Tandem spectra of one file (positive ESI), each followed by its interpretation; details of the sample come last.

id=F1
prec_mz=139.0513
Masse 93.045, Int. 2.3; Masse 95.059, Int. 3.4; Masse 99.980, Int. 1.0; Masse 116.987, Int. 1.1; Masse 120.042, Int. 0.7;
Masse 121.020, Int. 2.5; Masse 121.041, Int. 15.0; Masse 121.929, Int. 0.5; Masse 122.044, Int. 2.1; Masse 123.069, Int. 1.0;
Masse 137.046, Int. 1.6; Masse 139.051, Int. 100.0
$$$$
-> [M+H]+ of C6H6N2O2; best candidate, uncertain: Urocanic acid, O=C(O)C=Cc1cnc[nH]1. This scan alone may not settle the call. Retention 0.4 min.
Annotated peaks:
m/z 121.041 C6H5N2O+
m/z 93.045 C5H5N2+
Possible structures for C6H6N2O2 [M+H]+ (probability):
Urocanic acid, O=C(O)C=Cc1cnc[nH]1, p=61%
not listed, p=39%

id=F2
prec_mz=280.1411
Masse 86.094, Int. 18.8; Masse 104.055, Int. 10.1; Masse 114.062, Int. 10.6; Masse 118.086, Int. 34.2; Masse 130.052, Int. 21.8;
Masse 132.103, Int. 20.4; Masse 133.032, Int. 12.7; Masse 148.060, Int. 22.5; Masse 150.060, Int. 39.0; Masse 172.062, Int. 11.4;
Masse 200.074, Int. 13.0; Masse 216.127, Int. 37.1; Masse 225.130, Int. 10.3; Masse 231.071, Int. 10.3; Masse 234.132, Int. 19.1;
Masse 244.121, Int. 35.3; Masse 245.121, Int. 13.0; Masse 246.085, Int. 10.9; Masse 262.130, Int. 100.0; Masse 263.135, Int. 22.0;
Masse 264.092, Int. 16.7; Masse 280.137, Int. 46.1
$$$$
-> Tentative composition C11H22NO7+. This scan alone may not settle the call. Retention 0.5 min.

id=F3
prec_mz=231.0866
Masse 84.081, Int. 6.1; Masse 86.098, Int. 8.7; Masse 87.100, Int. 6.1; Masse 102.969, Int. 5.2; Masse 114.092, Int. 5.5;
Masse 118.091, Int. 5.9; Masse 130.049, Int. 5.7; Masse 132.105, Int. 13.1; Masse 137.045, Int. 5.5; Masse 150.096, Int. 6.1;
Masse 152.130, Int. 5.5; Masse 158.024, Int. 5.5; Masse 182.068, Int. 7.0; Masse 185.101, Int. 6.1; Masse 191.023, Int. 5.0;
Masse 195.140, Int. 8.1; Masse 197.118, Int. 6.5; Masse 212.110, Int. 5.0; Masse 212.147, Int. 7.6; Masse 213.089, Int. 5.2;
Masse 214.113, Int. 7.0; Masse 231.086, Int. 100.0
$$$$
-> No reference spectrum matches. No formula scored well. Fragments with one fitting formula: 84.081 C5H10N+. Possible markers: 84.081 (lysine or pipecolate immonium). Retention 0.5 min.

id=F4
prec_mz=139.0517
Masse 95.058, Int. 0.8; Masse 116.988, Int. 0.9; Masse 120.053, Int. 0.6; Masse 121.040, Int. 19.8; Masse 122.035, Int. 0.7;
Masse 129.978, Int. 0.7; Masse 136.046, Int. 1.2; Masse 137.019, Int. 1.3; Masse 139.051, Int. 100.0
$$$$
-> [M+H]+ of C6H6N2O2; best candidate, uncertain: Urocanic acid, O=C(O)C=Cc1cnc[nH]1. This scan alone may not settle the call. Retention 0.4 min.
Annotated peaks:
m/z 139.051 C6H7N2O2+ precursor
m/z 121.040 C6H5N2O+
Possible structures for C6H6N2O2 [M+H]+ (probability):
Urocanic acid, O=C(O)C=Cc1cnc[nH]1, p=61%
not listed, p=39%

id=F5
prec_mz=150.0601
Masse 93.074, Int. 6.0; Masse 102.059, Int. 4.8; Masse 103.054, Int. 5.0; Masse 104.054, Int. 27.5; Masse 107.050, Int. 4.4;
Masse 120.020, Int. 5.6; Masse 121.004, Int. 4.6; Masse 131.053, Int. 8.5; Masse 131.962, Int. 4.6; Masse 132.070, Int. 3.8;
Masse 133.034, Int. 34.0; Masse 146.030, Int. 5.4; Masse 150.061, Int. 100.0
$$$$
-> Likely formula C5H11NO2S ([M+H]+, ion C5H12NO2S+). This scan alone may not settle the call. Retention 0.5 min.
Annotated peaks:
m/z 150.061 C5H12NO2S+ precursor
m/z 133.034 C5H9O2S+
m/z 104.054 C4H10NS+
Possible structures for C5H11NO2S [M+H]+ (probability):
Methionine, CSCCC(N)C(=O)O, p=27%
2-(aminomethylsulfanyl)butanoic acid, CCC(SCN)C(=O)O, p=3%
not listed, p=70%

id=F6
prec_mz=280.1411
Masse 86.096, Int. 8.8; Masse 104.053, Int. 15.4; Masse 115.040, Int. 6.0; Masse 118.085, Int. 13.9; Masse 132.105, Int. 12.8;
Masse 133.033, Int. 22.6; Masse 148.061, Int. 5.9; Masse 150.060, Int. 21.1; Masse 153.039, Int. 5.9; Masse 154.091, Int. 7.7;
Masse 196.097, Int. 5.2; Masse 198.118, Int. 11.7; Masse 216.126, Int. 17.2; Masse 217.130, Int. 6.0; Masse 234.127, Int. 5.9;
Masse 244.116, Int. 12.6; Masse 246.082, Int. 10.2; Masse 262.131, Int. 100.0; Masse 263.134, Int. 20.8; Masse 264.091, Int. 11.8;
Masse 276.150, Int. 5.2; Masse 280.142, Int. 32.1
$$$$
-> Tentative composition C11H22NO7+. This scan alone may not settle the call. Retention 0.4 min.

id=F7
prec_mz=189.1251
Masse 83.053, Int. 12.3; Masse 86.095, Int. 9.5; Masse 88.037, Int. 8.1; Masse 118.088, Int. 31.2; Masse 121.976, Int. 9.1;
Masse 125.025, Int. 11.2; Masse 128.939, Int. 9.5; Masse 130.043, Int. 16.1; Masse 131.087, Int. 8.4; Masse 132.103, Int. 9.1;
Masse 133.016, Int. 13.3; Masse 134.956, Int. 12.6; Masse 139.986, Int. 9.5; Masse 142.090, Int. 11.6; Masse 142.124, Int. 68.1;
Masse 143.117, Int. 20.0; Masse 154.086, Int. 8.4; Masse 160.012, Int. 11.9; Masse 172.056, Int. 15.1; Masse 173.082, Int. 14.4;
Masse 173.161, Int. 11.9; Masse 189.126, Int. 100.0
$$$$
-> Ion formula C8H17N2O3+; adduct and structure open. This scan alone may not settle the call. Retention 0.5 min.

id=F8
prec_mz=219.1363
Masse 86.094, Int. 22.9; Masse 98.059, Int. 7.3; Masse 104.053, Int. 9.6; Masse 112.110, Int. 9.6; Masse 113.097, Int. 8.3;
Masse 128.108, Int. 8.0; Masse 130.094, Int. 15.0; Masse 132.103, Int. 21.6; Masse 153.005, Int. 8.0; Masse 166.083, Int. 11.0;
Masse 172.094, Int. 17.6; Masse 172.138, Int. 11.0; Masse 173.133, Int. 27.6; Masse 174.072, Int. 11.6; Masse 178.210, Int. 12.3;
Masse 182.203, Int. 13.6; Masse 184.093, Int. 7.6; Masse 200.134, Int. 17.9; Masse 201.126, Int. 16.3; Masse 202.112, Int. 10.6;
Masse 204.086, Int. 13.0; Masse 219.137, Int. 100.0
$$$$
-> Ion formula C9H19N2O4+; adduct and structure open. This scan alone may not settle the call. Retention 0.5 min.

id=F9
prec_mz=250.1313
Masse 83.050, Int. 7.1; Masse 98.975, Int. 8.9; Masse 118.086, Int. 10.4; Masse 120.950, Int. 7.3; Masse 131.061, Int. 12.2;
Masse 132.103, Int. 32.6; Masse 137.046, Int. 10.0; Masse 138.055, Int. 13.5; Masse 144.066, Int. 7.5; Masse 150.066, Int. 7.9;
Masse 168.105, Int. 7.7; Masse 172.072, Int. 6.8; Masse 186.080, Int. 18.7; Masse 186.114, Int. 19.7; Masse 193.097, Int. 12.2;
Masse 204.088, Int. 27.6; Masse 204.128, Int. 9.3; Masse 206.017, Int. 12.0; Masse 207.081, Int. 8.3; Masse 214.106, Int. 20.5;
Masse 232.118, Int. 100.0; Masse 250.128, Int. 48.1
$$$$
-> Likely formula C10H19NO6 ([M+H]+, ion C10H20NO6+). This scan alone may not settle the call. Retention 0.5 min.
Annotated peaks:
m/z 250.128 C10H20NO6+ precursor
m/z 232.118 C10H18NO5+
m/z 204.088 C8H14NO5+
m/z 186.114 C9H16NO3+
m/z 144.066 C6H10NO3+
m/z 138.055 C7H8NO2+
m/z 137.046 C4H9O5+
m/z 132.103 C6H14NO2+
m/z 118.086 C5H12NO2+
m/z 83.050 C5H7O+
Possible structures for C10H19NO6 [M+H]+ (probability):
CC(C)C(NCC(=O)C(O)C(O)CO)C(=O)O, p=21%
O=C(O)C1CCCN1CC(O)C(O)C(O)CO, p=8%
Conagenin, CC(O)C(C)C(O)C(=O)NC(C)(CO)C(=O)O, p=4%
not listed, p=67%

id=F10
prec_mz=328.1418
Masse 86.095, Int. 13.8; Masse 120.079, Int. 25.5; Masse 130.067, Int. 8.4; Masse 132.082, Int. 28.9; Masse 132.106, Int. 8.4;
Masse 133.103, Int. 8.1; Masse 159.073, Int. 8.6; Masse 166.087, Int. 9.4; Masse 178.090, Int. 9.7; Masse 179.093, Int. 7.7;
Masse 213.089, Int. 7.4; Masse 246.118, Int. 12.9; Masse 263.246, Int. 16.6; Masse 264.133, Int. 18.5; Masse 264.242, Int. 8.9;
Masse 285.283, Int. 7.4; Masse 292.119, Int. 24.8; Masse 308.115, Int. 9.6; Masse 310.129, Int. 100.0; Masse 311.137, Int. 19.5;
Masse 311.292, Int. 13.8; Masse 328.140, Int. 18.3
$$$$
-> Tentative composition C15H22NO7+. Retention 0.4 min.
Annotated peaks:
m/z 328.140 C15H22NO7+ precursor
m/z 310.129 C15H20NO6+
m/z 292.119 C15H18NO5+
m/z 179.093 C7H15O5+
m/z 166.087 C9H12NO2+
m/z 133.103 C10H13+
m/z 132.082 C9H10N+

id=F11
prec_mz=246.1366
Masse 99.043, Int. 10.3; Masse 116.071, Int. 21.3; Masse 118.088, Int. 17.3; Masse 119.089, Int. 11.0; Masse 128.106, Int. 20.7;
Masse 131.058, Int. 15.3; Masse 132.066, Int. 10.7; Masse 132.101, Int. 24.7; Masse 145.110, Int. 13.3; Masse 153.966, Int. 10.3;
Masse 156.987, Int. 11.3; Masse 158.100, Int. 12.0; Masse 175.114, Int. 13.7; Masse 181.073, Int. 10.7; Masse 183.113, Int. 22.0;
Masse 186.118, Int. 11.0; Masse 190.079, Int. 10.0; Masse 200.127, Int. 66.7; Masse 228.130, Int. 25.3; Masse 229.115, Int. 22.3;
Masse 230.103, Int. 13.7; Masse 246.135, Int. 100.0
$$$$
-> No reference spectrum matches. No formula scored well. Fragments with one fitting formula: 118.088 C5H12NO2+. Retention 0.4 min.

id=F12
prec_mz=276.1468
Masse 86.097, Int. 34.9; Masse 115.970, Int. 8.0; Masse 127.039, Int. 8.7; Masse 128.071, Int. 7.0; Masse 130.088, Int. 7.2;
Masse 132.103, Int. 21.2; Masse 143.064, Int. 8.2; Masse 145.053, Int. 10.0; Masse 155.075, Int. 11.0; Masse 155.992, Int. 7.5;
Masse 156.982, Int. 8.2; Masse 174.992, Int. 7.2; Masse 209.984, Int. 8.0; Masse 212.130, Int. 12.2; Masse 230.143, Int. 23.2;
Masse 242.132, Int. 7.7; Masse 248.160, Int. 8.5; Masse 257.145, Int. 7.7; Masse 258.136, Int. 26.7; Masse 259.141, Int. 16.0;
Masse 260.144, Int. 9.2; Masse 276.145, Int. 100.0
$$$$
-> Tentative composition C12H22NO6+. This scan alone may not settle the call. Retention 0.6 min.
Annotated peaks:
m/z 276.145 C12H22NO6+ precursor
m/z 258.136 C12H20NO5+
m/z 212.130 C11H18NO3+
m/z 132.103 C6H14NO2+
m/z 130.088 C6H12NO2+
m/z 128.071 C6H10NO2+
m/z 127.039 C6H7O3+
m/z 86.097 C5H12N+

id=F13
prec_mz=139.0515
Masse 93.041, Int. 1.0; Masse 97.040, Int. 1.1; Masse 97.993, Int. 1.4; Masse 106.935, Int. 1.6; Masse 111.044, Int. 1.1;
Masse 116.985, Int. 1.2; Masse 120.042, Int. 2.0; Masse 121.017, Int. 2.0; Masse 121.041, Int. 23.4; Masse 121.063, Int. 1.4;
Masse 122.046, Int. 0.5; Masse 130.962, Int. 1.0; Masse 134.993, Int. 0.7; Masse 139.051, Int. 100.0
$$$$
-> [M+H]+ of C6H6N2O2; best candidate, uncertain: 2-aminonicotinic acid, Nc1ncccc1C(=O)O. Retention 0.4 min.
Annotated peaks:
m/z 139.051 C6H7N2O2+ precursor
m/z 121.041 C6H5N2O+
m/z 97.040 C4H5N2O+
Possible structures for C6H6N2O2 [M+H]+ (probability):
2-aminonicotinic acid, Nc1ncccc1C(=O)O, p=52%
not listed, p=48%

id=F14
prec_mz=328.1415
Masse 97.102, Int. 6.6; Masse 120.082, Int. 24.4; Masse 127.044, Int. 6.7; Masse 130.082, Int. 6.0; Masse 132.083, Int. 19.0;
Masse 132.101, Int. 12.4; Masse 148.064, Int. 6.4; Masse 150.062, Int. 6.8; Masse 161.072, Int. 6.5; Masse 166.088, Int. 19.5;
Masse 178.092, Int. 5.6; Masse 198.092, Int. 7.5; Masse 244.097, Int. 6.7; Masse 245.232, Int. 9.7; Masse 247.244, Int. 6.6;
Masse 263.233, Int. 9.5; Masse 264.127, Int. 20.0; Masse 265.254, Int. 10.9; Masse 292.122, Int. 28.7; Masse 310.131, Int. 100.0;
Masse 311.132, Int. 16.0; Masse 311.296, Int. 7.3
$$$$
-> Likely formula C15H21NO7 ([M+H]+, ion C15H22NO7+). Retention 0.4 min.
Annotated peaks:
m/z 310.131 C15H20NO6+
m/z 292.122 C15H18NO5+
m/z 264.127 C14H18NO4+
m/z 244.097 C14H14NO3+
m/z 198.092 C13H12NO+
m/z 166.088 C9H12NO2+
m/z 132.101 C6H14NO2+
m/z 132.083 C9H10N+
m/z 120.082 C8H10N+
m/z 97.102 C7H13+

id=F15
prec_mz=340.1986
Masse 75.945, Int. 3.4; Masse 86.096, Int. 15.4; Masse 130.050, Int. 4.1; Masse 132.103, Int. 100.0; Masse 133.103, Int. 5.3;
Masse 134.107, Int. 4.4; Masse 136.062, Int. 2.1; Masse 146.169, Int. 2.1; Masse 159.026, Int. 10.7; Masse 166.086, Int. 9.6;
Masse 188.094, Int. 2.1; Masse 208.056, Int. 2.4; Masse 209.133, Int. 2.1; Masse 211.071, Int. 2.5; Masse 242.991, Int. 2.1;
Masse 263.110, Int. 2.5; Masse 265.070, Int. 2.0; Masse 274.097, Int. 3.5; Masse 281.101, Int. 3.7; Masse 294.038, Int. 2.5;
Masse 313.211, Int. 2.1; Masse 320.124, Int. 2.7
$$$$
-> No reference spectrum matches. Formula candidates: C14H30NO8+, score 0.28. Fragments with one fitting formula: 133.103 C10H13+, 86.096 C5H12N+. Possible markers: 86.096 (leucine or isoleucine immonium). Retention 0.5 min.

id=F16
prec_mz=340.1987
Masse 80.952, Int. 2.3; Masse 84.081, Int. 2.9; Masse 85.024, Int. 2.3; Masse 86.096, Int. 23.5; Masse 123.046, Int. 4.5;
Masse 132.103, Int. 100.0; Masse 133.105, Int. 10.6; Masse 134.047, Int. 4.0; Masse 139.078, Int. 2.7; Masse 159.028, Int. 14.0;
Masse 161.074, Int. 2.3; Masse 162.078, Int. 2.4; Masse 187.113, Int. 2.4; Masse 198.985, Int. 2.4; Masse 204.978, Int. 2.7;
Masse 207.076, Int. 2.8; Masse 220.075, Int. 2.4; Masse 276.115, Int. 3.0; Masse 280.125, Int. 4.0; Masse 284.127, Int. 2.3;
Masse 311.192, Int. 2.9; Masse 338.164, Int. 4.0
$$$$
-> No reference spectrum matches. No formula scored well. Fragments with one fitting formula: 86.096 C5H12N+. Possible markers: 86.096 (leucine or isoleucine immonium). Retention 0.5 min.

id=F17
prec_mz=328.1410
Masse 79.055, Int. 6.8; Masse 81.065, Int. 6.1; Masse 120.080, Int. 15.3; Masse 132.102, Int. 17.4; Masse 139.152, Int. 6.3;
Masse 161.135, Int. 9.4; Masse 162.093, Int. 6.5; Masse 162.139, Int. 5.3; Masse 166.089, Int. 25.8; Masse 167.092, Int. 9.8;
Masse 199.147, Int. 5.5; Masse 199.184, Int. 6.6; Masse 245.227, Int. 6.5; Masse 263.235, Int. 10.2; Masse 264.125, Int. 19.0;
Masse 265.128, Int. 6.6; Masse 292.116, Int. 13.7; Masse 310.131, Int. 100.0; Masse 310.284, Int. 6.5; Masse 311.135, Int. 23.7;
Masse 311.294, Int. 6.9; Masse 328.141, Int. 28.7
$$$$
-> Tentative composition C15H22NO7+. Retention 0.5 min.
Annotated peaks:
m/z 328.141 C15H22NO7+ precursor
m/z 310.131 C15H20NO6+
m/z 264.125 C14H18NO4+
m/z 162.093 C10H12NO+
m/z 161.135 C12H17+
m/z 132.102 C6H14NO2+
m/z 120.080 C8H10N+
m/z 79.055 C6H7+

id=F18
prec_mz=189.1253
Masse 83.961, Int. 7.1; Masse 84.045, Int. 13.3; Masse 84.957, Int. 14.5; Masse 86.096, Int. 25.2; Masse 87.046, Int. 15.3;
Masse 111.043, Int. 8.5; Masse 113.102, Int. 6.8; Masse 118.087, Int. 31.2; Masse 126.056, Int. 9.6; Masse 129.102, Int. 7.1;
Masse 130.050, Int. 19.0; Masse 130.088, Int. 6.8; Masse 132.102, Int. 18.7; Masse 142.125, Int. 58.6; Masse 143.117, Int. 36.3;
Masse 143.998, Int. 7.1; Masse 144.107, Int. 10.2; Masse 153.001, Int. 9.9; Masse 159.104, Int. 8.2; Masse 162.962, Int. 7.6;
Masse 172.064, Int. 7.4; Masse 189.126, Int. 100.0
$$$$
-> Tentative composition C8H17N2O3+. Retention 0.6 min.

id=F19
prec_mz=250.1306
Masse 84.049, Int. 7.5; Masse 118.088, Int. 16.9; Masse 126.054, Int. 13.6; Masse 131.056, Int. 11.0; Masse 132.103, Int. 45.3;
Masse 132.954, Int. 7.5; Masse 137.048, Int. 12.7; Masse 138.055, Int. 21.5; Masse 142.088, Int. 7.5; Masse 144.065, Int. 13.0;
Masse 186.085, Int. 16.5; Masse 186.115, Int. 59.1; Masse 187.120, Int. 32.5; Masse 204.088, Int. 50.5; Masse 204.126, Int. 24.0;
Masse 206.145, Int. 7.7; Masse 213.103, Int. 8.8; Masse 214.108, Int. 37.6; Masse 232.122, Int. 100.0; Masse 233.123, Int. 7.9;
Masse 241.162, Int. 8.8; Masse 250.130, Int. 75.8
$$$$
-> Likely formula C10H19NO6 ([M+H]+, ion C10H20NO6+). Retention 0.4 min.
Annotated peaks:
m/z 250.130 C10H20NO6+ precursor
m/z 214.108 C10H16NO4+
m/z 204.126 C9H18NO4+
m/z 204.088 C8H14NO5+
m/z 144.065 C6H10NO3+
m/z 142.088 C7H12NO2+
m/z 138.055 C7H8NO2+
m/z 132.103 C6H14NO2+
m/z 126.054 C6H8NO2+
m/z 118.088 C5H12NO2+
Possible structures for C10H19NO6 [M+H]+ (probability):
CC(C)C(NCC(=O)C(O)C(O)CO)C(=O)O, p=23%
O=C(O)C1CCCN1CC(O)C(O)C(O)CO, p=9%
Conagenin, CC(O)C(C)C(O)C(=O)NC(C)(CO)C(=O)O, p=4%
not listed, p=64%

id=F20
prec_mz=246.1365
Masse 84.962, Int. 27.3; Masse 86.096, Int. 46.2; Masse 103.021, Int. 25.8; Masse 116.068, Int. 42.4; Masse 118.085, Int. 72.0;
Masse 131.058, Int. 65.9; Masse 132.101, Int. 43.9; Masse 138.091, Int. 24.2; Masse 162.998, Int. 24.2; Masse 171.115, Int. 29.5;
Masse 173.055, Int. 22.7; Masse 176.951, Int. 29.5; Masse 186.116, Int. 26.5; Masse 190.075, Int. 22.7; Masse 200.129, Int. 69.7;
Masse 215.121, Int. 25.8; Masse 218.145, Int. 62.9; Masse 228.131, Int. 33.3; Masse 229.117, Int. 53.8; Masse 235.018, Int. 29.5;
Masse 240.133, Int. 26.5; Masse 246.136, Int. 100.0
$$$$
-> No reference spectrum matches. Formula candidates: C11H20NO5+, score 0.14. Precursor loses C4H8 to 190.075, C2H4O2 to 186.116. Fragments with one fitting formula: 86.096 C5H12N+. Possible markers: 86.096 (leucine or isoleucine immonium). Retention 0.5 min.

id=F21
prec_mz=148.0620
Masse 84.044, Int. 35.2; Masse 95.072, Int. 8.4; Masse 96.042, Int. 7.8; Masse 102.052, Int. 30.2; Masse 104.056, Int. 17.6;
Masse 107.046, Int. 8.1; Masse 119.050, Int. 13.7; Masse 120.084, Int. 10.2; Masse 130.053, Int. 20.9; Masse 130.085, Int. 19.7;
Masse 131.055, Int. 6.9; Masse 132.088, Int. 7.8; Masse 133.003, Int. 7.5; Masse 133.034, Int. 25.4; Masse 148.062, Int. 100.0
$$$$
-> Tentative composition C5H10NO4+. This scan alone may not settle the call. Retention 0.6 min.

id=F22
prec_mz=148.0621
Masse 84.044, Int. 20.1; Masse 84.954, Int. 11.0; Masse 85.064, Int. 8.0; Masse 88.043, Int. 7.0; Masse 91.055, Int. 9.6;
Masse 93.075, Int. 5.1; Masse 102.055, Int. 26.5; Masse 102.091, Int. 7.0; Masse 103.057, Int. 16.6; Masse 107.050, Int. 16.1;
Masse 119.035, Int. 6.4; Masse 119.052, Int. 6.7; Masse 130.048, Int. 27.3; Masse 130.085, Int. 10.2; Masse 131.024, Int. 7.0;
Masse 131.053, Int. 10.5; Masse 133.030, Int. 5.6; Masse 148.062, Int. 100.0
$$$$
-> Tentative composition C5H10NO4+. This scan alone may not settle the call. Retention 0.5 min.

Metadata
Species: Mus musculus
Mass spectrometer: maXis
Genotype: Cd8a knockout
Extract: ethanol-water (9:1)
Method: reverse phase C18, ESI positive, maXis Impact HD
Material: feces
Health: NASH, HCC, CD8KO
Time: 11 months
Antibiotics: none
Strain: C57Bl/6
Treatment: high-fat diet
Project: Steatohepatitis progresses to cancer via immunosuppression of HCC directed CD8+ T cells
